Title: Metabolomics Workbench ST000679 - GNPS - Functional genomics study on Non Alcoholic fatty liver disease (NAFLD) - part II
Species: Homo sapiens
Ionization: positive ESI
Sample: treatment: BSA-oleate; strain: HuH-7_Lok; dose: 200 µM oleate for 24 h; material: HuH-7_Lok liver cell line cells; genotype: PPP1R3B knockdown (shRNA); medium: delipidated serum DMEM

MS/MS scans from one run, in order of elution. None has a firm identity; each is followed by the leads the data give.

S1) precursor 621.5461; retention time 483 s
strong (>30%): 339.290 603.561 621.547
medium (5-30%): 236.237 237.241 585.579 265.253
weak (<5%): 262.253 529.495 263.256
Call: Ion formula probably C39H73O5+.

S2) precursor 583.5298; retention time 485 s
strong (>30%): 565.520 [C36H69O4+ loss of H2O] 313.273 [C19H37O3+] 327.291 [C20H39O3+]
medium (5-30%): 583.526 [C36H71O5+ precursor] 341.296 548.479
Call: Ion formula probably C36H71O5+.

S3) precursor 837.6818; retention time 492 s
strong (>30%): 837.684 [C47H95N2NaO6P+ precursor]
medium (5-30%): 778.611 [C44H86NNaO6P+ loss of C3H9N] 654.617
Call: [M+Na]+ of SM 42:1;O2, C47H95N2O6P. (p = 0.94)

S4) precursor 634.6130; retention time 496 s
strong (>30%): 616.604 [C41H78NO2+ loss of H2O] 250.254 [C17H32N+]
medium (5-30%): 634.615 [C41H80NO3+ precursor] 598.593 [C41H76NO+ loss of 2 H2O] 268.264 [C17H34NO+]
weak (<5%): 238.254 [C16H32N+] 264.269 [C18H34N+] 586.592 236.237
Call: Ion C41H80NO3+, likely [M+H]+ of C41H79NO3; structure open. Likely class: Sphingolipids. (p = 0.99)

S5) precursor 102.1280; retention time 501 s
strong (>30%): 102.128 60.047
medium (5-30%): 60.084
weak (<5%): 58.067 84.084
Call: Ion formula probably C6H16N+.

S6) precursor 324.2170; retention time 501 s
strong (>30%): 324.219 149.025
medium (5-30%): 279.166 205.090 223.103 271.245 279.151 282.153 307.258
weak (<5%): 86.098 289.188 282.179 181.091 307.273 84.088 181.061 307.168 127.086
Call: Ion formula probably C18H30NO4+. This spectrum alone may not be enough to confirm it.

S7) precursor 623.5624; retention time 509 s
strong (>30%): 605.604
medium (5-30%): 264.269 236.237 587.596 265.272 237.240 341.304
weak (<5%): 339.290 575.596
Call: Composition C39H75O5+; not identified further. Some main peaks are unassigned, so the spectrum may be mixed.

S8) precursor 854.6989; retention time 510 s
strong (>30%): 854.697 [C50H97NO7P+ precursor]
medium (5-30%): 713.638 184.074 [C5H15NO4P+]
weak (<5%): 795.618 712.640 [C43H87NO4P+ loss of C7H10O3]
Call: Ion C50H97NO7P+, likely [M+H]+ of C50H96NO7P; structure open. Likely class: Glycerophospholipids. (p = 0.81)

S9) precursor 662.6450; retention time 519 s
strong (>30%): 644.635 [C43H82NO2+ loss of H2O]
medium (5-30%): 662.646 [C43H84NO3+ precursor] 278.284 [C19H36N+] 626.623 [C43H80NO+ loss of 2 H2O] 264.269 [C18H34N+]
weak (<5%): 296.296 [C19H38NO+]
Call: A weak lead: Cer 43:2;O2, C43H83NO3, [M+H]+. (p = 0.59)

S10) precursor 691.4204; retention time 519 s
strong (>30%): 413.267 301.141 [C16H22NaO4+] 691.421 [C40H60NaO8+ precursor]
medium (5-30%): 656.576
weak (<5%): 674.580
Call: Ion C40H60NaO8+, likely [M+Na]+ of C40H60O8; structure open. (p = 0.75)

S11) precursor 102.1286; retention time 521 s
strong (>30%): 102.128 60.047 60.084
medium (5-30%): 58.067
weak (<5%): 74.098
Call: Ion formula probably C6H16N+.

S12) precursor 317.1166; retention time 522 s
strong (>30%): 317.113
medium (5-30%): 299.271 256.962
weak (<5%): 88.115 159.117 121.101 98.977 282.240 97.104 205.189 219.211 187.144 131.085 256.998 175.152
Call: Fragments with one fitting formula: 159.117 C12H15+, 131.085 C10H11+, 121.101 C9H13+.

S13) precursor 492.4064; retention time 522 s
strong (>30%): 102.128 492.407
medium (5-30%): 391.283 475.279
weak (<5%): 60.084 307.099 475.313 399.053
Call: Fragments with one fitting formula: 102.128 C6H16N+. Ranked ion formulas (unconfirmed): C30H54NO4+ 0.49.

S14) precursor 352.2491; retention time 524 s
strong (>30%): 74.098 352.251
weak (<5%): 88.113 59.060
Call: Composition C20H34NO4+; not identified further. A better scan would help confirm this.

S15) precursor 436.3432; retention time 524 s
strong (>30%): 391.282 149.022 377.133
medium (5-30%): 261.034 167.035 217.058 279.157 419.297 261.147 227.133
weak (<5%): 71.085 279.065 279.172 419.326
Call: Ion formula probably C26H46NO4+. This spectrum alone may not be enough to confirm it.

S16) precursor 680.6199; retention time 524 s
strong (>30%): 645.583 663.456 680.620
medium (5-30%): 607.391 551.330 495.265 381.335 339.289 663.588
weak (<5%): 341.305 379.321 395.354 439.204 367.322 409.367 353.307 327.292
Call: Ion formula probably C42H82NO5+.

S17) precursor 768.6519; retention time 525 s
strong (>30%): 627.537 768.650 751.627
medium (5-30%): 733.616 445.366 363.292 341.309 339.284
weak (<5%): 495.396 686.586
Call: Neutral losses: NH3 to 751.627, H2O + NH3 to 733.616.

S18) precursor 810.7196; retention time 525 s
strong (>30%): 521.456 [C33H61O4+]
medium (5-30%): 549.487 [C35H65O4+] 547.471 793.692 [C49H93O7+ loss of NH3] 775.687 493.425 [C31H57O4+] 577.517 [C37H69O4+] 519.440 523.472 [C33H63O4+] 575.502 184.073 [C9H12O4+•] 495.439 [C31H59O4+]
weak (<5%): 576.505 551.492 605.540 550.486
Call: Ion formula probably C49H96NO7+.

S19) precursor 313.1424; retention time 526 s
strong (>30%): 149.023 [C8H5O3+ loss of C11H16O] 91.055 [C7H7+] 313.141 [C19H21O4+ precursor]
medium (5-30%): 205.085 [C12H13O3+ loss of C7H8O] 257.247 253.207
weak (<5%): 239.067 121.023 277.221 95.087 69.071 239.239
Call: [M+H]+ of C19H20O4; probably Benzyl butyl phthalate, CCCCOC(=O)c1ccccc1C(=O)OCc1ccccc1 or a near isomer. Likely class: Benzene and substituted derivatives. A better scan would help confirm this. (p = 0.80).
Possible structures for C19H20O4 [M+H]+ (probability): Benzyl butyl phthalate, CCCCOC(=O)c1ccccc1C(=O)OCc1ccccc1, p=80%; not listed, p=20%

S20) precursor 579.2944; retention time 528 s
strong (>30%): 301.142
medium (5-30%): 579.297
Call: Ion formula probably C32H44NaO8+. A better scan would help confirm this. (p = 0.80)

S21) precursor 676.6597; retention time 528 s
strong (>30%): 658.650 [C44H84NO2+ loss of H2O] 676.658 [C44H86NO3+ precursor]
medium (5-30%): 278.284 [C19H36N+] 640.645 292.301 [C20H38N+]
weak (<5%): 264.269
Call: A weak lead: Cer 44:2;O2, C44H85NO3, [M+H]+. (p = 0.99)

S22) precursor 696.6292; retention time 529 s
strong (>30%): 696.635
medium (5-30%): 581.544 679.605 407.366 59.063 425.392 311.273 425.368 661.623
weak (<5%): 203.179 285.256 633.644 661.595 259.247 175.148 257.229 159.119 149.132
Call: Neutral losses: NH3 to 679.605, H2O + NH3 to 661.595. Fragments with one fitting formula: 149.132 C11H17+.

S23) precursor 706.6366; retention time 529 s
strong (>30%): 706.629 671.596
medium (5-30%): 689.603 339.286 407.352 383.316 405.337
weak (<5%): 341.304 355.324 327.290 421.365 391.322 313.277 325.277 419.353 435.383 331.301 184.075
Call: Ranked ion formulas (unconfirmed): C44H84NO5+ 0.57. If right, neutral C44H80O5, [M+NH4]+. Under C44H84NO5+: fragments: 671.596 C44H79O4+, 421.365 C27H49O3+, 407.352 C26H47O3+, 405.337 C26H45O3+, 391.322 C25H43O3+, 383.316 C23H43O4+, 341.304 C21H41O3+, 327.290 C20H39O3+.

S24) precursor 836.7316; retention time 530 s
strong (>30%): 547.473 [C35H63O4+] 801.698 [C51H93O6+ loss of H2O + NH3] 819.700 549.486 [C35H65O4+]
medium (5-30%): 575.504 [C37H67O4+] 519.441 [C33H59O4+] 521.458 [C33H61O4+] 573.490 545.459 565.479
weak (<5%): 603.533 [C39H71O4+] 577.516 783.689 149.133 537.446 591.496
Call: Ion formula probably C51H98NO7+.

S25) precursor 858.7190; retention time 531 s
strong (>30%): 858.712 [C51H97NNaO7+ precursor] 823.681
medium (5-30%): 575.504
weak (<5%): 547.473 573.484 [C35H66NaO4+] 589.479 [C35H66NaO5+] 717.659 603.534 841.691 [C51H94NaO7+ loss of NH3] 559.432 [C33H60NaO5+] 535.430 763.518 231.175 [C16H23O+] 561.447 [C33H62NaO5+] 569.461 184.073 545.455 577.524
Call: Ion formula probably C51H97NNaO7+. This ion alone may not settle the call. (p = 0.79)
